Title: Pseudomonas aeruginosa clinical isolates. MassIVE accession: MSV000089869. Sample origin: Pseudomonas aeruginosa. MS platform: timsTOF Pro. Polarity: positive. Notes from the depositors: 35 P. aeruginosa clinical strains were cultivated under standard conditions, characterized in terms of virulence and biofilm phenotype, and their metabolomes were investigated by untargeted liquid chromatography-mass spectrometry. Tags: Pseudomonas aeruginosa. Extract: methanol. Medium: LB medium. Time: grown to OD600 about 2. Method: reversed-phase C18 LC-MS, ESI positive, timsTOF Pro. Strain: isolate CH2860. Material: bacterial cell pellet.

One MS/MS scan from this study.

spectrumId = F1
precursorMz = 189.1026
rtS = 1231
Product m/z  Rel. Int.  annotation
189.1024  100  C11H13N2O+ precursor
171.0923  40  C11H11N2+
91.0550  12  C7H7+
55.0541  11  C4H7+
116.0494  10  C8H6N+
118.0648  9  C8H8N+
125.0956  7
107.0873  5
86.0975  5
152.1077  5
115.0557  5
131.0595  4  C8H7N2+
142.0532  4  C9H6N2+•
161.0710  4  C9H9N2O+
146.0617  4
57.0697  4  C4H9+
143.0707  4
148.0246  4
145.0913  3
172.0998  3
131.9604  3
133.0719  3
90.0450  3
130.0657  2  C9H8N+
169.1599  2
$$$$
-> Ion C11H13N2O+, likely [M+H]+ of C11H12N2O; structure open.
